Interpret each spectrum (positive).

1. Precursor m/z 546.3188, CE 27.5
67.0551:141[C5H7+] 81.0706:224[C6H9+] 93.0704:135[C7H9+] 95.0860:152[C7H11+] 119.0857:148[C9H11+] 123.0806:174[C8H11O+] 179.1431:259[C12H19O+] 331.2629:136[C22H35O2+] 374.3052:262[C24H40NO2+] 405.2998:999[C25H41O4+]
Identity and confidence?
Likely the lipid PE 22:3 (C27H48NO8P, [M+H]+). Estimated probability 0.85.

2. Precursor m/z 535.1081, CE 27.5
69.0342:48[C4H5O+] 81.0342:57[C5H5O+] 85.0290:88[C4H5O2+] 87.0083:51[C3H3O3+] 97.0289:69[C5H5O2+] 127.0390:53[C6H7O3+] 178.0499:54 206.0449:94 207.0479:54 287.0550:999[C15H11O6+]
Identity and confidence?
Likely UNII-Y21Y84KXUM, O=C(O)CC(=O)OCC1OC(Oc2c(-c3ccc(O)cc3)oc3cc(O)cc(O)c3c2=O)C(O)C(O)C1O or a close isomer (C24H22O14, [M+H]+). Estimated probability 0.73.
Candidates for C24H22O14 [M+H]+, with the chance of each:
- 73% UNII-Y21Y84KXUM, O=C(O)CC(=O)OCC1OC(Oc2c(-c3ccc(O)cc3)oc3cc(O)cc(O)c3c2=O)C(O)C(O)C1O
- 27% none of these

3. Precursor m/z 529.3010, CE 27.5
61.0293:579[C2H5O2+] 67.0550:766[C5H7+] 79.0549:891[C6H7+] 81.0705:684[C6H9+] 93.0704:608[C7H9+] 97.0654:611[C6H9O+] 105.0703:578[C8H9+] 107.0860:650[C8H11+] 275.2007:969[C18H27O2+] 349.2372:999[C21H33O4+]
Identity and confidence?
Ion C27H45O10+, likely [M+H]+ of C27H44O10; structure open. Estimated probability 0.80.

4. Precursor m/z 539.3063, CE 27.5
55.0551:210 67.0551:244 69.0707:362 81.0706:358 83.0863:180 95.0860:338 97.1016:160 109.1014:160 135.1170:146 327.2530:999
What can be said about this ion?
Fragments with one fitting formula: 135.1170 C10H15+, 109.1014 C8H13+, 97.1016 C7H13+, 95.0860 C7H11+. Formula: undetermined. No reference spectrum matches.

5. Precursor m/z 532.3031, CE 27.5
60.0816:65[C3H10N+] 71.0737:34 86.0970:327[C5H12N+] 98.9846:33 104.1075:37 125.0000:223[C2H6O4P+] 184.0733:999[C5H15NO4P+] 532.3018:24[C26H47NO8P+ precursor]
Which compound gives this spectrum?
Tentatively the lipid PC 18:3 (C26H46NO8P, [M+H]+). Estimated probability 0.52.

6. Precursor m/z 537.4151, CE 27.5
57.0708:679[C4H9+] 67.0550:995[C5H7+] 79.0550:946[C6H7+] 81.0705:915[C6H9+] 91.0548:876[C7H7+] 93.0704:999[C7H9+] 95.0861:594[C7H11+] 281.1752:828[C16H25O4+] 313.2736:521[C19H37O3+] 519.4065:610
Which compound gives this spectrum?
Best ion formula, uncertain: C32H57O6+.

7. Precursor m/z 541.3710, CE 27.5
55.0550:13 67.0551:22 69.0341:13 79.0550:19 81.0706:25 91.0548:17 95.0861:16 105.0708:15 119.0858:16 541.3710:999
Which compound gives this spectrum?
Fragments with one fitting formula: 119.0858 C9H11+, 95.0861 C7H11+. Formula: undetermined. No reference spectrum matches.

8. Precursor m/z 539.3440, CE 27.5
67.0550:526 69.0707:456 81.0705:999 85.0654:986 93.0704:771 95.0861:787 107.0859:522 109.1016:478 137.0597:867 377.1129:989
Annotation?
Fragments with one fitting formula: 109.1016 C8H13+, 107.0859 C8H11+, 95.0861 C7H11+, 93.0704 C7H9+. Formula: undetermined. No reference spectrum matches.

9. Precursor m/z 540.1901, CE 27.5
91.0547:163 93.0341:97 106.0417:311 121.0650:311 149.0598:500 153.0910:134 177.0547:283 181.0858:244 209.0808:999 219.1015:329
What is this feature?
Fragments with one fitting formula: 121.0650 C8H9O+, 91.0547 C7H7+. Formula candidates: C25H34NO10S+, score 0.31; C19H35NNaO15+, score 0.16. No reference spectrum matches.

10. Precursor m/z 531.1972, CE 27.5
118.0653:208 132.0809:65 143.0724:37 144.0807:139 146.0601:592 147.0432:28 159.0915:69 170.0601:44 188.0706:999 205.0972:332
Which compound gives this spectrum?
Formula candidates: C26H31N2O10+, score 0.72. Assuming C26H31N2O10+: peaks explained: 205.0972 C11H13N2O2+, 188.0706 C11H10NO2+, 170.0601 C11H8NO+, 159.0915 C10H11N2+, 146.0601 C9H8NO+, 144.0807 C10H10N+, 132.0809 C9H10N+, 118.0653 C8H8N+. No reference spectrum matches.

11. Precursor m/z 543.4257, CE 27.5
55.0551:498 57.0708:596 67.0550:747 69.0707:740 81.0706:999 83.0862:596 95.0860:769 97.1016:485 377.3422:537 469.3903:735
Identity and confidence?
Fragments with one fitting formula: 97.1016 C7H13+, 95.0860 C7H11+. Formula: undetermined. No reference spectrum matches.

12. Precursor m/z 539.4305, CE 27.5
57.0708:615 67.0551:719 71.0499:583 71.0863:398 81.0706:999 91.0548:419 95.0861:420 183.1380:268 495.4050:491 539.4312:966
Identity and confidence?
Fragments with one fitting formula: 95.0861 C7H11+, 91.0548 C7H7+. Formula: undetermined. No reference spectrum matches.

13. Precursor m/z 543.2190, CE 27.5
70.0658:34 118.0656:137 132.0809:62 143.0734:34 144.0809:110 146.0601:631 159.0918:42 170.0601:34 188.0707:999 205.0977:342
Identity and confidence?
Fragments with one fitting formula: 144.0809 C10H10N+, 132.0809 C9H10N+, 118.0656 C8H8N+. Formula candidates: C24H35N2O12+, score 0.26. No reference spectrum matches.

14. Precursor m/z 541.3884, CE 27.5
67.0550:816[C5H7+] 79.0549:999[C6H7+] 81.0705:712[C6H9+] 91.0548:682[C7H7+] 93.0704:816[C7H9+] 95.0861:461[C7H11+] 105.0703:462[C8H9+] 119.0858:298[C9H11+] 147.1169:319[C11H15+] 541.3895:644[C34H53O5+ precursor]
Identity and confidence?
Best ion formula, uncertain: C34H53O5+.

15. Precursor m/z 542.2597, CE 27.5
85.0290:111[C4H5O2+] 103.0547:63[C8H7+] 122.0363:61 131.0491:85[C9H7O+] 133.0648:171[C9H9O+] 135.0806:61[C9H11O+] 137.0597:999[C8H9O2+] 163.0754:281[C10H11O2+] 295.1334:122[C19H19O3+] 327.1588:168
Annotation?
Tentatively Secoisolariciresinol monoglucoside, COc1cc(CC(CO)C(COC2OC(CO)C(O)C(O)C2O)Cc2ccc(O)c(OC)c2)ccc1O or a related isomer (C26H36O11, [M+NH4]+). Class: Lignan glycosides. Estimated probability 0.51.
Candidates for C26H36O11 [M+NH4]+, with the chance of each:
- 22% Secoisolariciresinol monoglucoside, COc1cc(CC(CO)C(COC2OC(CO)C(O)C(O)C2O)Cc2ccc(O)c(OC)c2)ccc1O
- 3% COc1cc(CC(CO)C(CO)Cc2ccc(OC3OC(CO)C(O)C(O)C3O)c(OC)c2)ccc1O
- 75% none of these

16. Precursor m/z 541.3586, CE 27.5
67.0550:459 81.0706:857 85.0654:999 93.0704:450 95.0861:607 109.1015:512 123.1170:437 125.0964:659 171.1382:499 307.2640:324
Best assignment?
Fragments with one fitting formula: 171.1382 C10H19O2+, 125.0964 C8H13O+, 123.1170 C9H15+, 109.1015 C8H13+, 93.0704 C7H9+. Formula: undetermined. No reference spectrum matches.

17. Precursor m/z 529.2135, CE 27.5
69.0342:146[C4H5O+] 70.0659:137[C4H8N+] 85.0290:236[C4H5O2+] 86.0971:126[C5H12N+] 147.0915:155[C9H11N2+] 191.0815:875[C10H11N2O2+] 216.0771:106[C11H10N3O2+] 307.1287:618[C15H19N2O5+] 350.1345:999[C16H20N3O6+] 512.1877:685[C22H30N3O11+]
Annotation?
Ion C22H33N4O11+, likely [M+NH4]+ of C22H29N3O11; structure open. Estimated probability 0.81.

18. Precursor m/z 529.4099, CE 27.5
55.0551:671[C4H7+] 57.0708:686[C4H9+] 67.0550:820[C5H7+] 69.0707:868[C5H9+] 81.0706:999[C6H9+] 83.0862:629[C6H11+] 93.0704:490[C7H9+] 95.0860:904[C7H11+] 399.3470:619[C24H47O4+] 455.3735:530[C27H51O5+]
Annotation?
Best ion formula, uncertain: C30H57O7+. Estimated probability 0.65.

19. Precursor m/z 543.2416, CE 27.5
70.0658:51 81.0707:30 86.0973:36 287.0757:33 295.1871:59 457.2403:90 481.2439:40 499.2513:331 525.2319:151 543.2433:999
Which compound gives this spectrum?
Losses from the precursor: H2O to 525.2319, CO2 to 499.2513. Formula: undetermined. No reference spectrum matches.

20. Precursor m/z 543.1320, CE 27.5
54.0372:7 66.9254:6 322.3808:8 338.6638:8 363.0679:62[C15H16NaO9+] 381.0793:149[C15H18NaO10+] 456.1312:8 532.2147:7 543.1319:999[C21H28NaO15+ precursor]
What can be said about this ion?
Best ion formula, uncertain: C21H28NaO15+. Estimated probability 0.89.

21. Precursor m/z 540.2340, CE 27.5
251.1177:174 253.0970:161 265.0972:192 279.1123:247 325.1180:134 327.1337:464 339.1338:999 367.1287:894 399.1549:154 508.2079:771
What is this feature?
Losses from the precursor: CH4O to 508.2079. Formula candidates: C28H34N3O8+, score 0.46; C24H40NNaO9P+, score 0.11. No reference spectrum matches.

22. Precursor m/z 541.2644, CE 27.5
67.0549:395[C5H7+] 69.0342:385[C4H5O+] 85.0291:527[C4H5O2+] 91.0547:460[C7H7+] 107.0495:792[C7H7O+] 121.1013:485[C9H13+] 123.0442:581[C7H7O2+] 149.0958:408[C10H13O+] 275.2015:721[C18H27O2+] 293.2110:999[C18H29O3+]
Annotation?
Ion C27H41O11+, likely [M+H]+ of C27H40O11; structure open. Estimated probability 0.77.

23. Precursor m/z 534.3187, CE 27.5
60.0816:172[C3H10N+] 71.0737:81 86.0970:526[C5H12N+] 98.9847:48[H4O4P+] 104.1074:999[C5H14NO+] 125.0000:277[C2H6O4P+] 184.0733:911[C5H15NO4P+] 516.3074:59[C26H47NO7P+] 534.3193:237[C26H49NO8P+ precursor]
What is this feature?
Likely the lipid PC 18:2 (C26H48NO8P, [M+H]+). Estimated probability 0.71.

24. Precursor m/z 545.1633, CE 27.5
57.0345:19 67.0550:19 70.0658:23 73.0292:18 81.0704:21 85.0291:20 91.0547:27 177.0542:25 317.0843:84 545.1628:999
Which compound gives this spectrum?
Fragments with one fitting formula: 91.0547 C7H7+, 81.0704 C6H9+. Formula: undetermined. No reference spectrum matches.

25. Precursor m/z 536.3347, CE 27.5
60.0816:56[C3H10N+] 71.0738:32 81.0706:24 86.0971:292[C5H12N+] 98.9847:28 104.1072:41[C5H14NO+] 125.0001:202[C2H6O4P+] 184.0734:999[C5H15NO4P+] 351.2515:25 518.3253:34
Identity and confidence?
Ion C26H51NO8P+, likely [M+H]+ of C26H50NO8P; structure open. Estimated probability 0.97.

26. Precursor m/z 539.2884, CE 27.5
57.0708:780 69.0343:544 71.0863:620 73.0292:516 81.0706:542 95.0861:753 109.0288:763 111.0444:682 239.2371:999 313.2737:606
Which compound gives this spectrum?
Fragments with one fitting formula: 111.0444 C6H7O2+, 109.0288 C6H5O2+, 95.0861 C7H11+. Formula: undetermined. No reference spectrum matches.

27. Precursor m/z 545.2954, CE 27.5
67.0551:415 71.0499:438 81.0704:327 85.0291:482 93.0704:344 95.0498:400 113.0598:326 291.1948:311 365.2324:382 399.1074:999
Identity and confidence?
Losses from the precursor: C6H12O6 to 365.2324. Fragments with one fitting formula: 113.0598 C6H9O2+, 93.0704 C7H9+, 81.0704 C6H9+. Formula: undetermined. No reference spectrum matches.

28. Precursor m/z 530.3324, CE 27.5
55.0551:369[C4H7+] 67.0550:999[C5H7+] 79.0549:400[C6H7+] 81.0705:725[C6H9+] 91.0548:279[C7H7+] 93.0704:435[C7H9+] 107.0859:302[C8H11+] 109.1016:397[C8H13+] 229.1434:399[C12H21O4+] 269.1750:388[C15H25O4+]
Identity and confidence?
Ion C27H48NO9+, likely [M+NH4]+ of C27H44O9; structure open. Estimated probability 0.81.

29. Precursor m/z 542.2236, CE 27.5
103.0546:70[C8H7+] 120.0810:999[C8H10N+] 131.0494:21 136.0621:40 147.0439:26 166.0864:427[C9H12NO2+] 179.0701:31
Annotation?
Best ion formula, uncertain: C25H36NO12+. Estimated probability 0.63.

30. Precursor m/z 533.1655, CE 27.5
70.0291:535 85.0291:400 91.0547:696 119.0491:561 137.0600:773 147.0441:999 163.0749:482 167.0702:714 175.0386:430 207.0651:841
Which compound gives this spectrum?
Fragments with one fitting formula: 137.0600 C8H9O2+, 91.0547 C7H7+, 70.0291 C3H4NO+. Formula: undetermined. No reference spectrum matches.

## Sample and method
Organism listed for the study: Albizia julibrissin
Mass spectrometer: Q Exactive
Project: Reference metabolome of Albizia julibrissin, several tissues, redundant spectra removed
